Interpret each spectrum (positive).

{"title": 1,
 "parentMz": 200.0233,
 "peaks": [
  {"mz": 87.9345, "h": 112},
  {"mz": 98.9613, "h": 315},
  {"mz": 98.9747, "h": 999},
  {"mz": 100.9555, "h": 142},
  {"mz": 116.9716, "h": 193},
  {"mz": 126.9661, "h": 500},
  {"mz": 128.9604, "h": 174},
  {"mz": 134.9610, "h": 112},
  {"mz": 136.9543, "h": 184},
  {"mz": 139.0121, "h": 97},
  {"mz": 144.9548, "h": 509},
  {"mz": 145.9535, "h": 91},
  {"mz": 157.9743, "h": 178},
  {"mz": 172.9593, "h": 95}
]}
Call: Likely inorganic or metal-containing ion. Observed at 797 s.

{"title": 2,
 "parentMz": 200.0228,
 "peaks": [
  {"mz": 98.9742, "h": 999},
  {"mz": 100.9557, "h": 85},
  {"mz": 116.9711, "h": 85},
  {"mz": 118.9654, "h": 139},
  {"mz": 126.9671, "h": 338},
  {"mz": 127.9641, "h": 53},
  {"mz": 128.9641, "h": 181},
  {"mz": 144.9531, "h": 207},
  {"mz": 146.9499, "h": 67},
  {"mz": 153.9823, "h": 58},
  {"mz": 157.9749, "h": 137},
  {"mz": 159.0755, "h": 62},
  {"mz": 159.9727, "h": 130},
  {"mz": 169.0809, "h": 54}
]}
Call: Likely inorganic or metal-containing ion. Observed at 798 s.

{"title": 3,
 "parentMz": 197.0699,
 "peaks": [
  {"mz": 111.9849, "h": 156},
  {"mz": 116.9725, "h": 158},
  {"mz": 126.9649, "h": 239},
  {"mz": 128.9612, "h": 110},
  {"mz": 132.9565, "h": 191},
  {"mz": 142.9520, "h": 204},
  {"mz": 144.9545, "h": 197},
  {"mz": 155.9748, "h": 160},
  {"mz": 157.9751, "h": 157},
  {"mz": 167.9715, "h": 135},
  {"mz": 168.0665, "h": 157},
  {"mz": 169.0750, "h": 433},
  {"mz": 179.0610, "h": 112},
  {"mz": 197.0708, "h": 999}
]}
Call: Ion formula probably C12H9N2O+. Some main peaks are unassigned, so the spectrum may be mixed. Observed at 799 s.

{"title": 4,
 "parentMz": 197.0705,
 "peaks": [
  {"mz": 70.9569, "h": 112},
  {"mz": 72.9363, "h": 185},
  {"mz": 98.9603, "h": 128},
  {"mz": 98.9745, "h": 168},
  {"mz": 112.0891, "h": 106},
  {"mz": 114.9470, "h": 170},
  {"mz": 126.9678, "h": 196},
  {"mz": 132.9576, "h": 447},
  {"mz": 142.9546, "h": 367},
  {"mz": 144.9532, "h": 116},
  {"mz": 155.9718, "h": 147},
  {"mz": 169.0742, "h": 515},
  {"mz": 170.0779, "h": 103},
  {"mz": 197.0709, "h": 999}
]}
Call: Likely inorganic or metal-containing ion. Observed at 803 s.

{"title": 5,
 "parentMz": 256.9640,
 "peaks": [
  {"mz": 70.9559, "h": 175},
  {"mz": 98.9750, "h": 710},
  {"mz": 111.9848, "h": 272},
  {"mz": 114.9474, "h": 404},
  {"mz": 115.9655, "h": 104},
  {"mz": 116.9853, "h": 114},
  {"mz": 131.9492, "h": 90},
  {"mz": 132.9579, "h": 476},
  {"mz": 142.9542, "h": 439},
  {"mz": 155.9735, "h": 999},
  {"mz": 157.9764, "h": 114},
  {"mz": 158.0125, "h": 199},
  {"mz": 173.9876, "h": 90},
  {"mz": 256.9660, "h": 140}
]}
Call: Likely inorganic or metal-containing ion. Observed at 817 s.

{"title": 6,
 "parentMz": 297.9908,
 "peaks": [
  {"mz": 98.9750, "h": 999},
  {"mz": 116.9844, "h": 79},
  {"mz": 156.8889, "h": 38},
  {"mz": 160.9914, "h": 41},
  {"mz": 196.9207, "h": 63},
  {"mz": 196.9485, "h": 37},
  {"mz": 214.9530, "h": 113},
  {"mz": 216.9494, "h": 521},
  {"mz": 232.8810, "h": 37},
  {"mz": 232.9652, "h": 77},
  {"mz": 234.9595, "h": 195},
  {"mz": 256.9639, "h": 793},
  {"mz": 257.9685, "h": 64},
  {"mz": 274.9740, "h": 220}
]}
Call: Likely inorganic or metal-containing ion. Observed at 818 s.

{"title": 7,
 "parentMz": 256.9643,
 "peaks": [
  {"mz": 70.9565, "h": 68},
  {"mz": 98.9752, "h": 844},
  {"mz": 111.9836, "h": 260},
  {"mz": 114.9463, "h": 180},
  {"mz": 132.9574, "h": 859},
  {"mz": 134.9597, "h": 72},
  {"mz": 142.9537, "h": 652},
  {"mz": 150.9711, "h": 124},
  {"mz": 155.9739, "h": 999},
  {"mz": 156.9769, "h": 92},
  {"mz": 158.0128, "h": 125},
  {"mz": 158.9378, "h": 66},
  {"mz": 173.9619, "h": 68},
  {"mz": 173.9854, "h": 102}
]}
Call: Likely inorganic or metal-containing ion. Observed at 819 s.

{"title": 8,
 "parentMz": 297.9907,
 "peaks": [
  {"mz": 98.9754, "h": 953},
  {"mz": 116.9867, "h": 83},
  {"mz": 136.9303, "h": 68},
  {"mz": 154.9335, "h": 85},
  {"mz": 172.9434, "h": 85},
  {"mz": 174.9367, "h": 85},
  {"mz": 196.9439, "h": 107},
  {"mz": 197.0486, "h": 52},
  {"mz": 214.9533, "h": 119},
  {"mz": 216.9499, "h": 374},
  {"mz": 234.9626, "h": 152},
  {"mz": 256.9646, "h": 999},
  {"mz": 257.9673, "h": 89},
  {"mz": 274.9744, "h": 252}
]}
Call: Likely inorganic or metal-containing ion. Observed at 820 s.

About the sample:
Sample origin: Pseudomonas aeruginosa
Instrument: impact
Medium: ASMDM artificial sputum medium
Time: 72 h
Strain: PAO1
Setting: static 24-well plate, 37 C
Porcine gastric mucin % w/v: 1
Study: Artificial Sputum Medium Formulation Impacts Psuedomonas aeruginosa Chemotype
